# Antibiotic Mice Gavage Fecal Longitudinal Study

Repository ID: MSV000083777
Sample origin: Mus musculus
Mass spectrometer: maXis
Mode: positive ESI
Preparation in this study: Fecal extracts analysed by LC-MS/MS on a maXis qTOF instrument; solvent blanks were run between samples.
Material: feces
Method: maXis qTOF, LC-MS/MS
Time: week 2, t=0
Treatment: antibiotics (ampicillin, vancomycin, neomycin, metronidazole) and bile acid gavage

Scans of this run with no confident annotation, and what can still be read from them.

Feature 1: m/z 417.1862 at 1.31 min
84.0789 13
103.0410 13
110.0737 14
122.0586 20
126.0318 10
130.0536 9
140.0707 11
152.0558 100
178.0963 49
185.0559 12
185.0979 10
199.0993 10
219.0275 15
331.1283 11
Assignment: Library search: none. No formula scored well. Fragments with one fitting formula: 140.0707 C7H10NO2+.

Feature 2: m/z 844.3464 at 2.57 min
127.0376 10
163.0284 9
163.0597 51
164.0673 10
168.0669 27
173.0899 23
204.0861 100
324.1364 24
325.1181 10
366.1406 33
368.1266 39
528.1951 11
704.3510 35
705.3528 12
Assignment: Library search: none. No formula scored well.

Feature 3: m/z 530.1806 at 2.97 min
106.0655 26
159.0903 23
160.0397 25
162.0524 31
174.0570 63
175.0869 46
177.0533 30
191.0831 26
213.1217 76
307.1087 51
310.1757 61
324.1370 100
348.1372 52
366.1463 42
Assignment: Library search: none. No formula scored well. Fragments with one fitting formula: 106.0655 C7H8N+.

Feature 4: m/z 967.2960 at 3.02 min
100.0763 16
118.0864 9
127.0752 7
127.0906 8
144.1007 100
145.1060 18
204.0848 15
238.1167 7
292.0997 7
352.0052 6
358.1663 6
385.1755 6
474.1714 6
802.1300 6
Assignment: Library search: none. No formula scored well. Fragments with one fitting formula: 127.0752 C7H11O2+, 118.0864 C5H12NO2+, 100.0763 C5H10NO+.

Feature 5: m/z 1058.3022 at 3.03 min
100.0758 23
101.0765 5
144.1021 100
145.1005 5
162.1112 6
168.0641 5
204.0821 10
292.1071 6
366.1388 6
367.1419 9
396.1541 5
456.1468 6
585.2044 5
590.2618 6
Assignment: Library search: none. No formula scored well. Fragments with one fitting formula: 145.1005 C11H13+, 144.1021 C7H14NO2+, 100.0758 C5H10NO+.

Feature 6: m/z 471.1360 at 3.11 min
106.0655 100 C7H8N+
130.0662 27
146.0600 42 C9H8NO+
160.0437 38
173.0711 20 C10H9N2O+
174.0540 18 C10H8NO2+
201.0650 29
213.0642 34 C4H13N4O4S+
215.0786 17
249.0678 17 C12H13N2O2S+
259.0744 22
261.0883 14 C16H11N3O+•
267.0764 21
333.0892 20
Assignment: Ion formula probably C19H27N4O6S2+. This scan alone may not settle the call.

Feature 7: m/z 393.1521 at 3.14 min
84.0788 7
106.0647 21 C7H8N+
110.0731 7
120.0799 8 C8H10N+
136.0502 12 C6H6N3O+
136.0790 13
153.0618 10
216.0872 100
217.0898 14
226.0732 7
231.1007 15
240.0869 66
246.0921 11
300.1033 12
Assignment: Ion formula probably C16H21N6O6+. This scan alone may not settle the call.
Possible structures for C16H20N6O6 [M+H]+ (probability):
COC(=O)NC(C(=O)OC)C(O)Cc1c(C)nc2n(C)c3nc[nH]c3c(=O)n12 25%
none of these 75%

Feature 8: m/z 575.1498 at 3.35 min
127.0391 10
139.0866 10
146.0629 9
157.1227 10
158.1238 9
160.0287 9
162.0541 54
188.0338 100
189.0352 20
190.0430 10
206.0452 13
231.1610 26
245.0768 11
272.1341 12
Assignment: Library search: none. No formula scored well. Fragments with one fitting formula: 157.1227 C9H17O2+, 139.0866 C7H11N2O+, 127.0391 C6H7O3+.
